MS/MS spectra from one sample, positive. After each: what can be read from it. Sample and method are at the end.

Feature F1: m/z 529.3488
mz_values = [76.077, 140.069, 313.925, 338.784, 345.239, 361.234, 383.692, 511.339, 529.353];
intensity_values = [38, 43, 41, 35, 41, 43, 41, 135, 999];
Best ion formula, uncertain: C30H50NaO6+. RT 316 s.

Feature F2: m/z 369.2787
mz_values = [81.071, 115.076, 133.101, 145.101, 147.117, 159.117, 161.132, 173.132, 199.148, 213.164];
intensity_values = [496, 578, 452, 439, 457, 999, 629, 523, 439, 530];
Tentative formulas, best first: C25H37O2+ 0.80. Assuming C25H37O2+: fragment formulas: 213.164 C16H21+, 199.148 C15H19+, 173.132 C13H17+, 161.132 C12H17+, 159.117 C12H15+, 147.117 C11H15+, 145.101 C11H13+, 133.101 C10H13+, 115.076 C6H11O2+, 81.071 C6H9+. RT 317 s.

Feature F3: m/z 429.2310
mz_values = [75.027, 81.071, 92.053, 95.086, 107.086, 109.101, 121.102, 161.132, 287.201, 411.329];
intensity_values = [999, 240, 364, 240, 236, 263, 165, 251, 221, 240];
Tentative formulas, best first: C23H33N4O2S+ 0.17. Small ions: 161.132 C12H17+, 121.102 C9H13+, 109.101 C8H13+, 107.086 C8H11+, 95.086 C7H11+, 81.071 C6H9+. RT 318 s.

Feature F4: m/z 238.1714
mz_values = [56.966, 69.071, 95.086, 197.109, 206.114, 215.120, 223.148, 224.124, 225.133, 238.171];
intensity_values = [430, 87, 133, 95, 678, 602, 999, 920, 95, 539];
Not annotated. RT 318 s.

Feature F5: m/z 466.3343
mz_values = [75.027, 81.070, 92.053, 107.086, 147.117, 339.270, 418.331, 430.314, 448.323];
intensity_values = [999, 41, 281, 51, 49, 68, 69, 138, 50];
ann = ["C3H7S+", "C6H9+", "C3H10NS+", "C8H11+", "C11H15+", "", "C26H44NO3+ loss of CH4S", "C27H44NOS+ loss of 2 H2O", "C27H46NO2S+ loss of H2O"]
[M+H]+ of C27H47NO3S; a weak lead is CSCCNC(=O)CCC(C)C1CCC2C3CCC4CC(O)CCC4(C)C3CC(O)C12C or something close to it. Confidence 0.52. RT 318 s.
Ranked candidates for C27H47NO3S [M+H]+: 31% CSCCNC(=O)CCC(C)C1CCC2C3CCC4CC(O)CCC4(C)C3CC(O)C12C | 19% CSCCNC(=O)CCC(C)C1CCC2C3C(O)CC4CC(O)CCC4(C)C3CCC12C | 50% not listed

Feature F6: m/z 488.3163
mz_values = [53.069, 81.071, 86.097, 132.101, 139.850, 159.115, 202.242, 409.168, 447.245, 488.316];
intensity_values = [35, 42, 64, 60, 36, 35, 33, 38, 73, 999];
ann = ["", "C6H9+", "C5H12N+", "C6H14NO2+", "", "", "", "", "", "C27H47NNaO3S+ (precursor)"]
Composition C27H47NNaO3S+; not identified further. This ion alone may not settle the call. Confidence 0.98. RT 318 s.

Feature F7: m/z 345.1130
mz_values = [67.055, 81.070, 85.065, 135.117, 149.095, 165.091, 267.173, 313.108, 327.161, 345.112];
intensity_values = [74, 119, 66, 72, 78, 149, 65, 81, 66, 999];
ann = ["C5H7+", "C6H9+", "C5H9O+", "C10H15+", "", "C10H13O2+", "", "", "", "C16H23Cl2N2O2+ (precursor)"]
[M+H]+ of C16H22Cl2N2O2; best candidate, uncertain: CC1(C(=O)NNC(=O)C23CC4CC(CC(C4)C2)C3)CC1(Cl)Cl. A better scan would help confirm this. Confidence 0.53. RT 318 s.
Ranked candidates for C16H22Cl2N2O2 [M+H]+: 53% CC1(C(=O)NNC(=O)C23CC4CC(CC(C4)C2)C3)CC1(Cl)Cl | 47% not listed

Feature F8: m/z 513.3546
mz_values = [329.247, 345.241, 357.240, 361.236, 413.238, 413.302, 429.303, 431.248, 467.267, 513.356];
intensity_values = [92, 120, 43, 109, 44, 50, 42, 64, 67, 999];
ann = ["", "C20H34NaO3+", "C21H34NaO3+", "C20H34NaO4+", "", "C25H42NaO3+", "", "", "", "C30H50NaO5+ (precursor)"]
Likely formula C30H50O5 ([M+Na]+, ion C30H50NaO5+). Confidence 0.73. RT 322 s.

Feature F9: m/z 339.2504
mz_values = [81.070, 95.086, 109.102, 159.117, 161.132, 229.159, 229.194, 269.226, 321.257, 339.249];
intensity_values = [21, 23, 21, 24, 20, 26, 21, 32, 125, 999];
Small ions: 109.102 C8H13+, 95.086 C7H11+, 81.070 C6H9+. RT 323 s.

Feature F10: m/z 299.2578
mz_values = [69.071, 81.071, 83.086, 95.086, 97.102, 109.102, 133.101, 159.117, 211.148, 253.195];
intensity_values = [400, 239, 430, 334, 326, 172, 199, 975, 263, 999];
ann = ["C5H9+", "C6H9+", "C6H11+", "C7H11+", "C7H13+", "C8H13+", "C10H13+", "C12H15+", "", ""]
Best ion formula, uncertain: C18H35O3+. Confidence 0.89. RT 324 s.
Ranked candidates for C18H34O3 [M+H]+: 7% FA 18:1+1O, CCCCCCCCC1OC1CCCCCCCC(=O)O | 93% not listed

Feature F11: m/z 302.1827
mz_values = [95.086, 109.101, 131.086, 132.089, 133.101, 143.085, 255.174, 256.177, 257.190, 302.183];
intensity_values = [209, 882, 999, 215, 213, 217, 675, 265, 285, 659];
Likely formula C19H24O3 ([M+H]+, ion C19H25O3+). What was isolated is the M+1 isotope of that ion. Confidence 0.77. RT 325 s.

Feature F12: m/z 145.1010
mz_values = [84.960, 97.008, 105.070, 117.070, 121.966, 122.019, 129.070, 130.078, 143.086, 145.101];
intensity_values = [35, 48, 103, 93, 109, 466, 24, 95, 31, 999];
Composition C11H13+; not identified further. RT 325 s.

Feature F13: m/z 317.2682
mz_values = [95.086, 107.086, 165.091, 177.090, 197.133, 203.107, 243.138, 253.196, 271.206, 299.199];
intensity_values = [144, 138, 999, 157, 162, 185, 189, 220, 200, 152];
Likely formula C18H36O4 ([M+H]+, ion C18H37O4+). RT 326 s.

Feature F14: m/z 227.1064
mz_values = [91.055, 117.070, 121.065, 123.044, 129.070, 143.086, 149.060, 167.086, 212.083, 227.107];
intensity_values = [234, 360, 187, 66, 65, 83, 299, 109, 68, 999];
ann = ["C7H7+", "C9H9+", "C8H9O+", "C7H7O2+", "C10H9+ loss of C5H6O2", "C11H11+ loss of C4H4O2", "C9H9O2+ loss of C6H6", "C13H11+ loss of C2H4O2", "C14H12O2+•", "C15H15O2+ (precursor)"]
[M+H]+ of C15H14O2; best candidate, uncertain: Pinosylvin methyl ether, COc1cc(O)cc(C=Cc2ccccc2)c1. Confidence 0.65. RT 327 s.
Ranked candidates for C15H14O2 [M+H]+: 65% Pinosylvin methyl ether, COc1cc(O)cc(C=Cc2ccccc2)c1 | 4% C=C1C(OC)=CC(=O)C1C=Cc1ccccc1 | 3% 5-methoxy-2-[(E)-2-phenylethenyl]phenol, COc1ccc(C=Cc2ccccc2)c(O)c1 | 28% not listed

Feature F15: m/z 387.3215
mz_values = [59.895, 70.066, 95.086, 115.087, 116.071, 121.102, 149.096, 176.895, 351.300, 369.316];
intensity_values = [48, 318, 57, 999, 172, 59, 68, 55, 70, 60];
ann = ["", "C4H8N+", "C7H11+", "C5H11N2O+", "C5H10NO2+", "C9H13+", "C10H13O+", "", "C21H39N2O2+ loss of 2 H2O", ""]
[M+H]+ of C21H42N2O4; a weak lead is 3-hydroxyhexadecanoyl ornithine, CCCCCCCCCCCCCC(O)CC(=O)NC(CCCN)C(=O)O or something close to it. Confidence 0.55. RT 328 s.
Ranked candidates for C21H42N2O4 [M+H]+: 55% 3-hydroxyhexadecanoyl ornithine, CCCCCCCCCCCCCC(O)CC(=O)NC(CCCN)C(=O)O | 45% not listed

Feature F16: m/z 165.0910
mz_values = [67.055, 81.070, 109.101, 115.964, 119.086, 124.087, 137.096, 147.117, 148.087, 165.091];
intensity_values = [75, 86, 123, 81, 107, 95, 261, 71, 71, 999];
ann = ["C5H7+ loss of C5H6O2", "C6H9+ loss of C4H4O2", "C8H13+ loss of C2O2", "", "C9H11+ loss of CH2O2", "", "C9H13O+ loss of CO", "", "", "C10H13O2+ (precursor)"]
Composition C10H13O2+; not identified further. A better scan would help confirm this. Confidence 0.97. RT 328 s.
Ranked candidates for C10H12O2 [M+H]+: 14% CC1=C2CCC(C)C=C2OC1=O | 7% 2,4,6-trimethylbenzoic acid, Cc1cc(C)c(C(=O)O)c(C)c1 | 3% 3,5,5-trimethyl-4H-cyclopenta[b]furan-2-one, CC1=C2CC(C)(C)C=C2OC1=O | 3% 3,7-dimethyl-5,6-dihydro-4H-1-benzofuran-2-one, CC1=C2OC(=O)C(C)=C2CCC1 | 73% not listed

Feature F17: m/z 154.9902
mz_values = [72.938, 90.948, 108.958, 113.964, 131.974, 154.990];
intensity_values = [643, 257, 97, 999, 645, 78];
Reads as inorganic or metal-containing ion. Confidence 0.80. RT 334 s.

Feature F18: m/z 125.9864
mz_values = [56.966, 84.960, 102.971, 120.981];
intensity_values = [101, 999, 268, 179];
Likely calcium adduct ion: CaC3H4NO2+. Confidence 0.65. RT 335 s.

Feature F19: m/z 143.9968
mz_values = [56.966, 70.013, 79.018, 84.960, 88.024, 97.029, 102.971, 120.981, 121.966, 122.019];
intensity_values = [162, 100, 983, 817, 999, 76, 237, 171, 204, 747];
Small ions: 97.029 C5H5O2+, 79.018 C5H3O+. RT 335 s.

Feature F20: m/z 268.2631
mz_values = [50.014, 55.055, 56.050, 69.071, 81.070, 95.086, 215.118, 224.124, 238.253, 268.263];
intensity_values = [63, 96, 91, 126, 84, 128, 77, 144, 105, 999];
ann = ["", "C4H7+", "C3H6N+", "C5H9+", "C6H9+", "C7H11+", "", "", "C16H32N+ loss of CH2O", "C17H34NO+ (precursor)"]
Composition C17H34NO+; not identified further. Confidence 1.00. RT 336 s.

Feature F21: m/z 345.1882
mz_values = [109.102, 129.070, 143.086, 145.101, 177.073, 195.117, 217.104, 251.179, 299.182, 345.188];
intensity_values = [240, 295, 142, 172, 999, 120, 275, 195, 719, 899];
ann = ["C8H13+", "C10H9+", "C11H11+", "C11H13+", "C11H13S+", "C15H15+", "C14H17S+", "C19H23+ loss of C2H6O2S", "C20H27S+ loss of CH2O2", "C21H29O2S+ (precursor)"]
Likely formula C21H28O2S ([M+H]+, ion C21H29O2S+). Class: Prenol lipids. Confidence 0.87. RT 336 s.

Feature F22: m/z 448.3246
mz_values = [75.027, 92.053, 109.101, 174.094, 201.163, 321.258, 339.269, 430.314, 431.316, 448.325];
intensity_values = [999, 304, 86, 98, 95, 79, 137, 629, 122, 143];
ann = ["C3H7S+", "C3H10NS+", "C8H13+", "C8H16NOS+", "C15H21+", "C24H33+", "C24H35O+", "C27H44NOS+ loss of H2O", "", "C27H46NO2S+ (precursor)"]
Best ion formula, uncertain: C27H46NO2S+. Confidence 0.84. RT 336 s.

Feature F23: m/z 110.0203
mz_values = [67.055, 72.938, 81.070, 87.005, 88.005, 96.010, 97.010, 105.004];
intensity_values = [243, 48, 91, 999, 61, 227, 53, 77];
Likely magnesium adduct ion: MgC2H4N3O+. A better scan would help confirm this. Confidence 0.90. RT 342 s.

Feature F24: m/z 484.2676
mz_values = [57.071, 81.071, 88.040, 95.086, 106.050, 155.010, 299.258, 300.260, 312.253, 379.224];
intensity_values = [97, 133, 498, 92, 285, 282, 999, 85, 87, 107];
ann = ["C4H9+", "C6H9+", "C3H6NO2+", "C7H11+", "C3H8NO3+", "C3H8O5P+", "C18H35O3+", "", "C18H34NO3+", "C18H36O6P+"]
A weak lead: LPS 15:0, C21H42NO9P, [M+H]+. Confidence 0.59. RT 343 s.

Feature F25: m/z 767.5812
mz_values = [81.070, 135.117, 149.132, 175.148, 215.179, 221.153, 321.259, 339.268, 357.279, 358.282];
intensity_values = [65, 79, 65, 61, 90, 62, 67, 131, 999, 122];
ann = ["C6H9+", "C10H15+", "C11H17+", "C13H19+", "C16H23+", "C14H21O2+", "C24H33+", "C24H35O+", "C24H37O2+", ""]
[M+H]+ of C48H78O7; a weak lead is CC(CCC(=O)OC1CCC2(C)C(CCC3C2CC(O)C2(C)C(C(C)CCC(=O)O)CCC32)C1)C1CCC2C3CCC4CC(O)CCC4(C)C3CC(O)C12C or something close to it. Confidence 0.51. RT 346 s.

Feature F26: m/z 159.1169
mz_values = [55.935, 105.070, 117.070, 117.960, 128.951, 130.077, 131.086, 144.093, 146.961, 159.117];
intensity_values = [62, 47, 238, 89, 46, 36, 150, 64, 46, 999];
ann = ["", "C8H9+ loss of C4H6", "C9H9+ loss of C3H6", "", "", "", "C10H11+ loss of C2H4", "C11H12+•", "", "C12H15+ (precursor)"]
Best ion formula, uncertain: C12H15+. Confidence 0.82. RT 348 s.

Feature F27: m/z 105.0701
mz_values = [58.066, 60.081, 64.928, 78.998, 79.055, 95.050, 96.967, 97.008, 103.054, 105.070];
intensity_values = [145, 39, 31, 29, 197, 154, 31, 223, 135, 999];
Composition C8H9+; not identified further. RT 350 s.

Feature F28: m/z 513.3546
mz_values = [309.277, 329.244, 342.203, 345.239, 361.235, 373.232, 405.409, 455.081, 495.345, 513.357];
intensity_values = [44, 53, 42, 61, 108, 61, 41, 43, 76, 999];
Best ion formula, uncertain: C30H50NaO5+. RT 352 s.

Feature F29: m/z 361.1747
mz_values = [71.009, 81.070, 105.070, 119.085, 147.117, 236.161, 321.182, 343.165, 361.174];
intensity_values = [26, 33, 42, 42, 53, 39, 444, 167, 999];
Tentative formulas, best first: C19H25N2O5+ 0.81; C15H31NaO6P+ 0.16. Top candidate: [M+H]+ of C19H24N2O5. Assuming C19H25N2O5+: fragments: 343.165 C19H23N2O4+, 147.117 C11H15+, 119.085 C9H11+, 105.070 C8H9+, 81.070 C6H9+. Precursor loses H2O to 343.165. RT 353 s.

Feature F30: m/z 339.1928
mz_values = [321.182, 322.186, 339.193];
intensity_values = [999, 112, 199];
ann = ["C20H26NaO2+ loss of H2O", "", "C20H28NaO3+ (precursor)"]
Best ion formula, uncertain: C20H28NaO3+. Confidence 0.64. RT 354 s.

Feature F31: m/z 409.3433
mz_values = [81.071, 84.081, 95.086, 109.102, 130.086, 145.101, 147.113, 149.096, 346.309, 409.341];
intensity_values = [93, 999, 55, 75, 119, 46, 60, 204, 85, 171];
ann = ["C6H9+", "C5H10N+", "C7H11+", "C8H13+", "C6H12NO2+", "C11H13+", "C6H15N2O2+", "C10H13O+", "", "C24H45N2O3+ (precursor)"]
A weak lead: FA 18:2 amide of lysine, C24H44N2O3, [M+H]+. Confidence 0.56. RT 355 s.

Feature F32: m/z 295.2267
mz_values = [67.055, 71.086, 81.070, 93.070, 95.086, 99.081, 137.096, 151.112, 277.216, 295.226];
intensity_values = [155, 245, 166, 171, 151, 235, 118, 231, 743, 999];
ann = ["C5H7+", "C5H11+", "C6H9+", "C7H9+", "C7H11+", "C6H11O+", "C9H13O+", "C10H15O+", "C18H29O2+ loss of H2O", "C18H31O3+ (precursor)"]
Likely formula C18H30O3 ([M+H]+, ion C18H31O3+). Confidence 0.96. RT 359 s.

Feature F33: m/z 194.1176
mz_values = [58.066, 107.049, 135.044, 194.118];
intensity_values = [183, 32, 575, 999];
ann = ["C3H8N+", "C7H7O+ loss of C4H9NO", "C8H7O2+ loss of C3H9N", "C11H16NO2+ (precursor)"]
[M]+ of C11H16NO2; best candidate, uncertain: (4-carboxyphenyl)methyl-trimethylazanium, C[N+](C)(C)Cc1ccc(C(=O)O)cc1. Confidence 0.58. RT 359 s.
Ranked candidates for C11H16NO2 [M]+: 58% (4-carboxyphenyl)methyl-trimethylazanium, C[N+](C)(C)Cc1ccc(C(=O)O)cc1 | 6% (3-carboxyphenyl)methyl-trimethylazanium, C[N+](C)(C)Cc1cccc(C(=O)O)c1 | 36% not listed

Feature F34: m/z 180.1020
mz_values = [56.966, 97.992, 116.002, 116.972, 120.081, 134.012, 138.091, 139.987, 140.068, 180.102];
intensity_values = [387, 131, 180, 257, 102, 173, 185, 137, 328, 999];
Best ion formula, uncertain: C10H14NO2+. Some main peaks are unassigned, so the spectrum may be mixed. RT 360 s.

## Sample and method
Source: Rattus norvegicus
Mass spectrometer: Q Exactive
Treatment: prebiotic diet (GOS and polydextrose)
Time: time point 2
Strain: Sprague Dawley
Extract: methanol-water methanol-water (1:1)
Latitude and longitude as deposited: 42.06 N, 87.67 W
Material: feces
Method: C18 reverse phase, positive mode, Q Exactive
Study: ONR Primary - Stool and Plasma
